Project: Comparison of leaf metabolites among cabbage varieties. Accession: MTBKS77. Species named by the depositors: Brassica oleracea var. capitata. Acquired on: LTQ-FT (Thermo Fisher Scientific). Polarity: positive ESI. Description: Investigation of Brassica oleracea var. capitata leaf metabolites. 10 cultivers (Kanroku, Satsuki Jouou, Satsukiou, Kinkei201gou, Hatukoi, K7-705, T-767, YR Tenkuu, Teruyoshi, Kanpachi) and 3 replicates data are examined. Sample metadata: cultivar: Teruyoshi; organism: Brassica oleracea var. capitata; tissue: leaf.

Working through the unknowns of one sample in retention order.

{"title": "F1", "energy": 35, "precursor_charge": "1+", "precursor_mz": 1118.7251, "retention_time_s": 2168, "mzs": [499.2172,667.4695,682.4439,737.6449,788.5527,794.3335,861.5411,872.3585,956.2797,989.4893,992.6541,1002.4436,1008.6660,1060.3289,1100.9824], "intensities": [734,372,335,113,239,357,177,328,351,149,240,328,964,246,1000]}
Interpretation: Ion formula probably C60H96N9O11+. Another ion of the same compound would help confirm this.

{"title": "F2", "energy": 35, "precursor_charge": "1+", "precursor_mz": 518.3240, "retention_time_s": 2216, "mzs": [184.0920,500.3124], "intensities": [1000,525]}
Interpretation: Ion formula probably C26H49NO7P+. A better scan would help confirm this. Much of the strong signal is not assigned to this ion.

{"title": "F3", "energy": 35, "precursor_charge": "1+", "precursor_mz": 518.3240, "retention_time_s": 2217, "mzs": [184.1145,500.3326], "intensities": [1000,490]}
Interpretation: Ion formula probably C26H49NO7P+. A better scan would help confirm this. Much of the strong signal is not assigned to this ion.

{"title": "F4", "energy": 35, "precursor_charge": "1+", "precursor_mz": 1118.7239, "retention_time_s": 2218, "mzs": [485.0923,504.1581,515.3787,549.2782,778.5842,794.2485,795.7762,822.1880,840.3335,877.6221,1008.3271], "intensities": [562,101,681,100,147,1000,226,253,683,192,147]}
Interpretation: Ion formula probably C60H96N9O11+. Another ion of the same compound would help confirm this. Much of the strong signal is not assigned to this ion.

{"title": "F5", "energy": 35, "precursor_charge": "1+", "precursor_mz": 518.3238, "retention_time_s": 2219, "mzs": [184.0622,500.3508], "intensities": [1000,576], "assignment": ["C8H10NO4+",""]}
Interpretation: A weak lead: LPC 18:3, C26H48NO7P, [M+H]+. A better scan would help confirm this.

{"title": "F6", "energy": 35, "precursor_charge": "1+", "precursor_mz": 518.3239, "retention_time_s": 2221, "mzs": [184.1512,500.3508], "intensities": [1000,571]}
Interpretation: Ion formula probably C26H49NO7P+. A better scan would help confirm this. Much of the strong signal is not assigned to this ion.

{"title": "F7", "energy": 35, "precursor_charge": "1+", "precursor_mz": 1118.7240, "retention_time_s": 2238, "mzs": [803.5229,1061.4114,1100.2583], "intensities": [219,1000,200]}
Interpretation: Ion formula probably C60H96N9O11+. Another ion of the same compound would help confirm this. Much of the strong signal is not assigned to this ion.

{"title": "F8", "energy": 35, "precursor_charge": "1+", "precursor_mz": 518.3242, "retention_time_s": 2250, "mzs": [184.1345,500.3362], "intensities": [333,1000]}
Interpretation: Ion formula probably C26H49NO7P+. A better scan would help confirm this. Much of the strong signal is not assigned to this ion.

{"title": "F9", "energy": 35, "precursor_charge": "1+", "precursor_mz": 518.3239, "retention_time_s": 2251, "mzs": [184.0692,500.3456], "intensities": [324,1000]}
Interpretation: Ion formula probably C26H49NO7P+. A better scan would help confirm this. Much of the strong signal is not assigned to this ion.

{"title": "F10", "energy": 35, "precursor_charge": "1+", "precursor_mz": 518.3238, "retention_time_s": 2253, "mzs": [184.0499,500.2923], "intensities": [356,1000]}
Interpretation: Ion formula probably C26H49NO7P+. A better scan would help confirm this.

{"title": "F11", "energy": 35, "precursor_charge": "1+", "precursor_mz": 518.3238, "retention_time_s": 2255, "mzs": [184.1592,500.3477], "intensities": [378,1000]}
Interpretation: Ion formula probably C26H49NO7P+. A better scan would help confirm this. Much of the strong signal is not assigned to this ion.

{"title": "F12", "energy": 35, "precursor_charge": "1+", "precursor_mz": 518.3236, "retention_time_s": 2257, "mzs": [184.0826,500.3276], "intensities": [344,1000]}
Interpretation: Ion formula probably C26H49NO7P+. A better scan would help confirm this. Much of the strong signal is not assigned to this ion.

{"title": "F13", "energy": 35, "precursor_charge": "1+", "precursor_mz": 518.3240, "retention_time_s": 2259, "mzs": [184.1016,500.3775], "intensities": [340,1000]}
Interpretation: Ion formula C26H49NO7P+; adduct and structure open. A better scan would help confirm this. Much of the strong signal is not assigned to this ion.

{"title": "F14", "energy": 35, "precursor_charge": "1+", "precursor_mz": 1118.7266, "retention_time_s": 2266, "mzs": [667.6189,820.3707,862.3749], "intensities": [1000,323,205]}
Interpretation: Ion formula probably C60H96N9O11+. Another ion of the same compound would help confirm this.

{"title": "F15", "energy": 35, "precursor_charge": "1+", "precursor_mz": 1118.7236, "retention_time_s": 2282, "mzs": [624.4495,664.4273,681.2458,727.2095,767.7042,768.3198,776.3439,916.8413,942.5500,962.6442,989.2362,1006.4530,1100.7902,1101.5630], "intensities": [180,81,183,117,187,386,455,217,1000,366,85,181,311,164], "assignment": ["","","C32H37N6O11+","","","","C40H50N5O11+","","","","","","",""]}
Interpretation: Ion formula probably C60H96N9O11+. Another ion of the same compound would help confirm this.
